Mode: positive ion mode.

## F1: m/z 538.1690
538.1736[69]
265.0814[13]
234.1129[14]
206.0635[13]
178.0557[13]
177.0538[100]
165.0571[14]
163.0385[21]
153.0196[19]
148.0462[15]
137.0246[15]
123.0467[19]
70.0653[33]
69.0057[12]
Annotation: Low-mass fragments fit 70.0653 C4H8N+. Commonly read as 70.0653 (proline immonium), though other structures fit. Observed at 351 s.

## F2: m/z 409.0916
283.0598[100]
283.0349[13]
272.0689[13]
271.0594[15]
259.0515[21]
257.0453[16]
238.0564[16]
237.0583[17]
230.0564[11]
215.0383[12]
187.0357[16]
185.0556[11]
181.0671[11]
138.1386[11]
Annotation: No confident match or formula. Observed at 406 s.

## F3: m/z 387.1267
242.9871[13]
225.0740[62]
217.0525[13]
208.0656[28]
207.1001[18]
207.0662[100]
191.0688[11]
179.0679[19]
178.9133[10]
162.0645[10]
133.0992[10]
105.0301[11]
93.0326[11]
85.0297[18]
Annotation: Mass differences fit C6H10O5 to 225.0740. Observed at 454 s.

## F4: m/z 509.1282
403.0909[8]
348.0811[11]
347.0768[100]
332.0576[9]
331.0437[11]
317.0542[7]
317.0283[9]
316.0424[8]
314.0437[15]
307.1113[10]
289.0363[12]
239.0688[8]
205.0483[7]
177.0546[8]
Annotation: Ion C23H25O13+, likely [M+H]+ of C23H24O13; structure open. Observed at 479 s.
Peak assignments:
  177.0546: C10H9O3+
  205.0483: C11H9O4+
  239.0688: C15H11O3+
  317.0283: C15H9O8+ (loss of C8H16O5)
  331.0437: C16H11O8+ (loss of C7H14O5)
  347.0768: C17H15O8+ (loss of C6H10O5)

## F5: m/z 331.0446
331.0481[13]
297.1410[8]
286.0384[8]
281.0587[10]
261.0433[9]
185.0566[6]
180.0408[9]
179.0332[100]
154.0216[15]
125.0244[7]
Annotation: Ion C16H11O8+, likely [M+H]+ of C16H10O8; structure open. A better scan would help confirm this. Observed at 502 s.
Peak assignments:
  179.0332: C9H7O4+ (loss of C7H4O4)
  331.0481: C16H11O8+ precursor

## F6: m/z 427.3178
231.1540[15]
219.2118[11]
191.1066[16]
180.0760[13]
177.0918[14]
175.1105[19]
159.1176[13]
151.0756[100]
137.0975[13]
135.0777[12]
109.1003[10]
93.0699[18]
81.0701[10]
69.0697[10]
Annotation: Low-mass fragments fit 109.1003 C8H13+, 93.0699 C7H9+, 81.0701 C6H9+, 69.0697 C5H9+. Observed at 556 s.

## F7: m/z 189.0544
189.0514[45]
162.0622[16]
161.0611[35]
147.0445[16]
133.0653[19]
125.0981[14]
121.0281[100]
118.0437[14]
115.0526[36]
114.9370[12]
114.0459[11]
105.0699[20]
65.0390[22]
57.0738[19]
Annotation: Tentative composition C11H9O3+. The call may need more than this one scan. Observed at 642 s.
Candidates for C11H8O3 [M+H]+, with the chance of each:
  0.43 Plumbagin, CC1=CC(=O)c2c(O)cccc2C1=O
  0.05 Isoplumbagin, CC1=CC(=O)c2cccc(O)c2C1=O
  0.52 something else
Peak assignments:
  65.0390: C5H5+ (loss of C6H4O3)
  105.0699: C8H9+ (loss of C3O3)
  114.0459: C9H6+•
  121.0281: C7H5O2+ (loss of C4H4O)
  133.0653: C9H9O+ (loss of C2O2)
  147.0445: C9H7O2+ (loss of C2H2O)

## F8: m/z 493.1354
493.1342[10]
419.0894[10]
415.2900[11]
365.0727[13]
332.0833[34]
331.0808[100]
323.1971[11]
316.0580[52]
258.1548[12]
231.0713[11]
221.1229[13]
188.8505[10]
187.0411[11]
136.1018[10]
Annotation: Tentative composition C23H25O12+. A better scan would help confirm this. Observed at 642 s.
Peak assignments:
  231.0713: C6H15O9+
  316.0580: C16H12O7+•
  331.0808: C17H15O7+ (loss of C6H10O5)
  365.0727: C13H17O12+ (loss of C10H8)
  493.1342: C23H25O12+ precursor

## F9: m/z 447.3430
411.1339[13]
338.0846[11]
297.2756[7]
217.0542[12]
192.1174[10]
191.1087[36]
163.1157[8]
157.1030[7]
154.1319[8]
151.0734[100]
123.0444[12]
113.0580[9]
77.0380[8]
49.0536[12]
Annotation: Tentative composition C28H47O4+. A better scan would help confirm this. Much of the strong signal is not assigned to this ion. Observed at 645 s.

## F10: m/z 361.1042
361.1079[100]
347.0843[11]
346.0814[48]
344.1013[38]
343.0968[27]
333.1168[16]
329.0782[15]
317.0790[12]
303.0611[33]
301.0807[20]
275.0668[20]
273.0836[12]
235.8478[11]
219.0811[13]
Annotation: Mass differences fit CH4O to 329.0782. Observed at 677 s.

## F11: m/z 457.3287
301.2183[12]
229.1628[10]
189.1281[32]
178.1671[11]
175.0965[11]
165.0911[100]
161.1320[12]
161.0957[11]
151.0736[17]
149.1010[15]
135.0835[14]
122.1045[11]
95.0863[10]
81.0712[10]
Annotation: Tentative composition C29H45O4+. Observed at 692 s.
Peak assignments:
  95.0863: C7H11+
  161.0957: C11H13O+
  161.1320: C12H17+
  165.0911: C10H13O2+
  175.0965: C8H15O4+
  189.1281: C13H17O+

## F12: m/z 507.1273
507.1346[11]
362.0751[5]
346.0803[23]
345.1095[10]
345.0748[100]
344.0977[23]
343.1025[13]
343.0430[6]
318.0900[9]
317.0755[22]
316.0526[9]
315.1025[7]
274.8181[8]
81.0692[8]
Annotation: Mass differences fit C6H10O5 to 345.0748. Low-mass fragments fit 81.0692 C6H9+. Observed at 741 s.

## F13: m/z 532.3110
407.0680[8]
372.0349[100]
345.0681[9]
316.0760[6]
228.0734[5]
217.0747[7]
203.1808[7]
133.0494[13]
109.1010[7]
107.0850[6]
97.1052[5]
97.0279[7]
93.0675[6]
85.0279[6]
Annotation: Low-mass fragments fit 109.1010 C8H13+, 107.0850 C8H11+, 85.0279 C4H5O2+. Observed at 830 s.

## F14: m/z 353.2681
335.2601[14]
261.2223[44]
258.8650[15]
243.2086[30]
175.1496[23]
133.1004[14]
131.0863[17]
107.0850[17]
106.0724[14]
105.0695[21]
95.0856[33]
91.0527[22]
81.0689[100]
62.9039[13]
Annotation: Tentatively the lipid MG 18:3 (C21H36O4, [M+H]+). Observed at 987 s.
Peak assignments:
  81.0689: C6H9+
  95.0856: C7H11+
  105.0695: C8H9+
  107.0850: C8H11+
  133.1004: C10H13+
  261.2223: C18H29O+ (loss of C3H8O3)

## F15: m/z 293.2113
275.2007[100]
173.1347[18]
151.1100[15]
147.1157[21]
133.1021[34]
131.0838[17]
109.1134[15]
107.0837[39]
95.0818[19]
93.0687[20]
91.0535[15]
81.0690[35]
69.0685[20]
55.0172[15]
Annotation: Ion formula C18H29O3+; adduct and structure open. Observed at 1032 s.

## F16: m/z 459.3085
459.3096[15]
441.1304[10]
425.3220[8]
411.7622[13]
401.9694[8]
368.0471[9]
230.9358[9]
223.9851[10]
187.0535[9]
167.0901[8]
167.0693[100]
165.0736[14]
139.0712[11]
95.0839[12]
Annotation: Tentative composition C28H43O5+. Observed at 1057 s.
Candidates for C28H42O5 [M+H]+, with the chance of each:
  0.11 CC1(C)C2CCC1(C)C(OC(=O)C1C3CCC(C3)C1C(=O)OCOCC1CC3CCC1C3)C2
  0.89 something else
Peak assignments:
  167.0693: C9H11O3+
  167.0901: C6H15O5+
  459.3096: C28H43O5+ precursor

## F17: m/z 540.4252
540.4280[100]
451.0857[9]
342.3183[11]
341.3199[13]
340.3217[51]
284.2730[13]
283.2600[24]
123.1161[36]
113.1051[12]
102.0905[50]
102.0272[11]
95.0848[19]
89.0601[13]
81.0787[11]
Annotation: Tentative composition C31H58NO6+. Observed at 1129 s.
Peak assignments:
  95.0848: C7H11+
  102.0905: C5H12NO+
  123.1161: C9H15+
  340.3217: C21H42NO2+
  540.4280: C31H58NO6+ precursor

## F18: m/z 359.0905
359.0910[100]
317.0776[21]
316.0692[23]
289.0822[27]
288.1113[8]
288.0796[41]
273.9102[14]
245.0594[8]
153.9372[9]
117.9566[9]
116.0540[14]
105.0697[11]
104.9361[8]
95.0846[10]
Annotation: Low-mass fragments fit 105.0697 C8H9+, 95.0846 C7H11+. Observed at 1130 s.

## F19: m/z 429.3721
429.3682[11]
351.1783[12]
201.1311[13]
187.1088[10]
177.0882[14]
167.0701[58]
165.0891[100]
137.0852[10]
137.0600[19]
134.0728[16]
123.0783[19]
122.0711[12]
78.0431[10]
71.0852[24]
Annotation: Ion formula C29H49O2+; adduct and structure open. Much of the strong signal is not assigned to this ion. Observed at 1170 s.

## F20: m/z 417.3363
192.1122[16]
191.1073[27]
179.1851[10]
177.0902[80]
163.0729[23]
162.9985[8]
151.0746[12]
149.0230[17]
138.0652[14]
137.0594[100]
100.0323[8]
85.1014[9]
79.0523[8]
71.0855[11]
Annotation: Ion C27H45O3+, likely [M+H]+ of C27H44O3; structure open. Observed at 1215 s.
Peak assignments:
  71.0855: C5H11+
  85.1014: C6H13+
  137.0594: C8H9O2+
  149.0230: C8H5O3+
  151.0746: C9H11O2+
  177.0902: C11H13O2+
  191.1073: C12H15O2+

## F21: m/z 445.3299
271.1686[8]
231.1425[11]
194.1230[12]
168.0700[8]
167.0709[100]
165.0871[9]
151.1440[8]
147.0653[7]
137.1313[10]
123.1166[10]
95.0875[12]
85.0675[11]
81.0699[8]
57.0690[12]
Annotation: Tentative composition C28H45O4+. Observed at 1243 s.
Peak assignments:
  57.0690: C4H9+
  81.0699: C6H9+
  123.1166: C9H15+
  137.1313: C10H17+
  147.0653: C6H11O4+
  167.0709: C9H11O3+
  271.1686: C18H23O2+ (loss of C10H22O2)

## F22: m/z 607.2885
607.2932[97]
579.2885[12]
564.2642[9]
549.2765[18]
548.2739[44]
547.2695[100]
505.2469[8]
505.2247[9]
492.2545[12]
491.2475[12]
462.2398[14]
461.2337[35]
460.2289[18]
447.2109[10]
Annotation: Tentative composition C36H39N4O5+. A better scan would help confirm this. Observed at 1272 s.
Peak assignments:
  460.2289: C32H30NO2+ (loss of C4H9N3O3)
  461.2337: C30H29N4O+ (loss of C6H10O4)
  492.2545: C33H34NO3+ (loss of C3H5N3O2)
  505.2247: C31H29N4O3+ (loss of C5H10O2)
  505.2469: C33H33N2O3+ (loss of C3H6N2O2)
  547.2695: C34H35N4O3+ (loss of C2H4O2)
  607.2932: C36H39N4O5+ precursor

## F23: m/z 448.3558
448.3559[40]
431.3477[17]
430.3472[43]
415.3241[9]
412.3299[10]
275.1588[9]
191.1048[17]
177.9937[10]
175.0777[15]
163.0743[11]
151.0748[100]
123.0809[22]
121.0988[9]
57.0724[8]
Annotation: Mass differences fit H2O to 430.3472. Low-mass fragments fit 123.0809 C8H11O+. Observed at 1277 s.

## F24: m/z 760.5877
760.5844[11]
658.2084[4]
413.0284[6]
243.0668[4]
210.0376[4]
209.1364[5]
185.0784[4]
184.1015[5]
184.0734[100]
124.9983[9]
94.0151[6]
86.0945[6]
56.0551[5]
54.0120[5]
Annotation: Tentatively the lipid PC 34:1 (C42H82NO8P, [M+H]+). A better scan would help confirm this. Observed at 1288 s.
Peak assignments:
  184.0734: C5H15NO4P+
  760.5844: C42H83NO8P+ precursor

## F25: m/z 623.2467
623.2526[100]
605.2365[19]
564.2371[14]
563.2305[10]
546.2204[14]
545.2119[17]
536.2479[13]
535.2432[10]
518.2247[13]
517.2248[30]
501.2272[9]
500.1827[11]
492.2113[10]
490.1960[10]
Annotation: Tentative composition C35H35N4O7+. Observed at 1295 s.
Candidates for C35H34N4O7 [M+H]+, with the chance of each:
  0.07 CCC1=C(C)c2cc3nc(cc4[nH]c(c5c6[nH]c(cc1n2)c(C)c6C(=O)OC5=O)C(CCC(=O)OC)C4C)C(C)=C3C=CC(=O)O
  0.03 C=Cc1c(C)c2cc3nc(c4c5[nH]c(cc6nc(cc1[nH]2)C(C)(O)C6(O)CC)c(C)c5C(O)=C4C(=O)OC)C(C=CC(=O)O)=C3C (in silico)
  0.90 something else
Peak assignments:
  490.1960: C27H28N3O6+ (loss of C8H7NO)
  492.2113: C27H30N3O6+ (loss of C8H5NO)
  517.2248: C32H29N4O3+ (loss of C3H6O4)
  518.2247: C29H32N3O6+ (loss of C6H3NO)
  545.2119: C30H31N3O7+•
  546.2204: C30H32N3O7+ (loss of C5H3N)
  563.2305: C33H31N4O5+ (loss of C2H4O2)
  605.2365: C35H33N4O6+ (loss of H2O)
  623.2526: C35H35N4O7+ precursor

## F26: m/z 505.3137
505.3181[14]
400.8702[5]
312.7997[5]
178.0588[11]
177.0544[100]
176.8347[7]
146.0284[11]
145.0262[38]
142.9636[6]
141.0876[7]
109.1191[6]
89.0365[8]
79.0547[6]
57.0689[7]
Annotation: Low-mass fragments fit 79.0547 C6H7+, 57.0689 C4H9+. Observed at 1305 s.

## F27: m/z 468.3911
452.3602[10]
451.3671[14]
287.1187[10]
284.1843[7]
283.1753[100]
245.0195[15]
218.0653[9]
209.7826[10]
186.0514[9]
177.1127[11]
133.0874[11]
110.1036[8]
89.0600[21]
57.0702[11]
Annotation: Low-mass fragments fit 89.0600 C4H9O2+, 57.0702 C4H9+. Commonly read as 89.0600 (polyethylene glycol unit), though other structures fit. Observed at 1305 s.

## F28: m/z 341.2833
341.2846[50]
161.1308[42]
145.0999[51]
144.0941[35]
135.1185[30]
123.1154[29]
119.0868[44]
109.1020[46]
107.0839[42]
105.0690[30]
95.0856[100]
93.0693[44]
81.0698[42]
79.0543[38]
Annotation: Ion formula C24H37O+; adduct and structure open. Observed at 1329 s.

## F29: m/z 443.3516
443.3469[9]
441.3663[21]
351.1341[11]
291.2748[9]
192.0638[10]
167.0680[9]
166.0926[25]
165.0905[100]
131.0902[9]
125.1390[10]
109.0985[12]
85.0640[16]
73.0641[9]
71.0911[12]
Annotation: Tentative composition C29H47O3+. Class: Prenol lipids. Observed at 1335 s.
Candidates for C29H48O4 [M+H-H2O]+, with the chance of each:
  0.30 13'-carboxy-alpha-tocopherol, Cc1c(C)c2c(c(C)c1O)CCC(C)(CCCC(C)CCCC(C)CCCC(C)C(=O)O)O2
  0.70 something else
Peak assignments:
  73.0641: C4H9O+
  85.0640: C5H9O+
  165.0905: C10H13O2+
  443.3469: C29H47O3+ precursor

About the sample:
Source: Nepenthes x ventrata
Acquired on: Bruker Daltonics maXis series
Time: 72 h
Extract: polar (methanol buffer)
Material: leaf blade
Treatment: fed Drosophila melanogaster
Method: concentrated injection, positive mode
Data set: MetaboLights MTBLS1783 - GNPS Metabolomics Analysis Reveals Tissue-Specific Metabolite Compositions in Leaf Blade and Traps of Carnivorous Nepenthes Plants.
